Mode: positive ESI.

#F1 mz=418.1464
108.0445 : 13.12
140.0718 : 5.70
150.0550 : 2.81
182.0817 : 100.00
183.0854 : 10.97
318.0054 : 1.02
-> Ion formula probably C16H24N3O10+. RT = 0.6 min.
Peak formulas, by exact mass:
182.0817: C9H12NO3+
108.0445: C6H6NO+

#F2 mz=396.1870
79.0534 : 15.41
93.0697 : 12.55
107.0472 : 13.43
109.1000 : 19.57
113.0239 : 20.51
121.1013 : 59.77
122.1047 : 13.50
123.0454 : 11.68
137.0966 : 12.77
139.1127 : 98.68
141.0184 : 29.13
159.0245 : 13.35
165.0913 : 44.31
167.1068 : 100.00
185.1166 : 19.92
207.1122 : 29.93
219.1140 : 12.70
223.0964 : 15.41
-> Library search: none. No formula scored well. By mass alone: 141.0184 C6H5O4+, 137.0966 C9H13O+, 121.1013 C9H13+, 113.0239 C5H5O3+, 93.0697 C7H9+. RT = 0.8 min

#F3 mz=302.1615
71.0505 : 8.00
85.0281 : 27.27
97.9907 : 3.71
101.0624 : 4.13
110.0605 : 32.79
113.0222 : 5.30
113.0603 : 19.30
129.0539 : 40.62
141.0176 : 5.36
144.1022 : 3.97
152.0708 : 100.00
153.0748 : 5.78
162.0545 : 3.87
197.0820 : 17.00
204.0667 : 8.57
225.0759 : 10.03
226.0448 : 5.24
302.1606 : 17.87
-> Ion formula probably C14H24NO6+. RT = 0.7 min.
Peak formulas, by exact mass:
302.1606: C14H24NO6+ (precursor)
225.0759: C11H13O5+ loss of C3H11NO
204.0667: C11H10NO3+ loss of C3H14O3
197.0820: C10H13O4+
152.0708: C8H10NO2+
141.0176: C6H5O4+
129.0539: C6H9O3+
113.0603: C6H9O2+
110.0605: C6H8NO+
85.0281: C4H5O2+

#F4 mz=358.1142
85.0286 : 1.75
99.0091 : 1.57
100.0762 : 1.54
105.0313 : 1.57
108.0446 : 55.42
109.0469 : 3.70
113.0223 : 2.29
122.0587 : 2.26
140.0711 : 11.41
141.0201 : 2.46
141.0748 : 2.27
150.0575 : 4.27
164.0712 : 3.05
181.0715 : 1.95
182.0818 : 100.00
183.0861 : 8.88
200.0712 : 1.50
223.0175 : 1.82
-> Tentatively COc1cc(NC(C)=O)ccc1OC1OC(C(=O)O)C(O)C(O)C1O or a related isomer (C15H19NO9, [M+H]+). Class: Organooxygen compounds. RT = 0.6 min.
Chance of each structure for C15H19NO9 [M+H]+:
COc1cc(NC(C)=O)ccc1OC1OC(C(=O)O)C(O)C(O)C1O, p=0.67
COc1ccc(NC(C)=O)cc1OC1OC(C(=O)O)C(O)C(O)C1O (in silico), p=0.03
not listed, p=0.30
Peak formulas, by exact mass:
182.0818: C9H12NO3+
140.0711: C7H10NO2+
108.0446: C6H6NO+

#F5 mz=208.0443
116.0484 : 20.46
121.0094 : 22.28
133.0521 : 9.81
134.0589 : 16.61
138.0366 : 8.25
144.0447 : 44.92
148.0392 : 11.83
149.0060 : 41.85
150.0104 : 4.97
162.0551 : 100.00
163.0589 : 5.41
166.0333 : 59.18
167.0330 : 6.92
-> Ion formula probably C10H10NO2S+. The call may need more than this one scan. RT = 1.8 min.
Peak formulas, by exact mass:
166.0333: C8H8NOS+ loss of C2H2O
162.0551: C9H8NO2+ loss of CH2S
149.0060: C8H5OS+ loss of C2H5NO
148.0392: C8H6NO2+ loss of C2H4S
144.0447: C9H6NO+ loss of CH4OS
138.0366: C7H8NS+ loss of C3H2O2

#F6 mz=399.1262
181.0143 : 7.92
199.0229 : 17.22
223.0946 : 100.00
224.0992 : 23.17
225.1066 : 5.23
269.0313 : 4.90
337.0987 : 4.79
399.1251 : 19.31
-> C16H24NaO10+; most likely C16H24O10 as [M+Na]+. No structure assigned. This ion alone may not settle the call. RT = 2.2 min.
Peak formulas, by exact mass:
399.1251: C16H24NaO10+ (precursor)
223.0946: C10H16NaO4+
181.0143: C8H5O5+

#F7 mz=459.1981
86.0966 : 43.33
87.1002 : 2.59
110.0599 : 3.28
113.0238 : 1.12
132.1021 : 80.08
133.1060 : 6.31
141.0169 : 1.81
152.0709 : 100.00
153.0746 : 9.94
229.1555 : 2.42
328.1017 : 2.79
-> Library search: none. No formula scored well. By mass alone: 152.0709 C8H10NO2+, 132.1021 C6H14NO2+, 86.0966 C5H12N+. Often a marker: 86.0966 (leucine or isoleucine immonium); isomers are possible. RT = 0.4 min

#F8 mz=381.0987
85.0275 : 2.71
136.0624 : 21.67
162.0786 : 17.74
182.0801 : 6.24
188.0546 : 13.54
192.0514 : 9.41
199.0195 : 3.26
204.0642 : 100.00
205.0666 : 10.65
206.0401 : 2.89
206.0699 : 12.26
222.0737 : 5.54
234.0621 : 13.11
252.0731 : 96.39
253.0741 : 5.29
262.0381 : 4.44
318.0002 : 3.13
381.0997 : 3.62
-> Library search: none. No formula scored well. RT = 0.7 min

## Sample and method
Sample origin: Homo sapiens
Acquired on: maXis
Preparation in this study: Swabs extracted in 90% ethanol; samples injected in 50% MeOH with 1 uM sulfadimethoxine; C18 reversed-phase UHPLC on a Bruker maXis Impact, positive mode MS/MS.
Sample: clinical group: pregnant; method: C18 RP-UHPLC, positive, Bruker maXis Impact; treatment: before probiotic supplement; material: urine
Dataset: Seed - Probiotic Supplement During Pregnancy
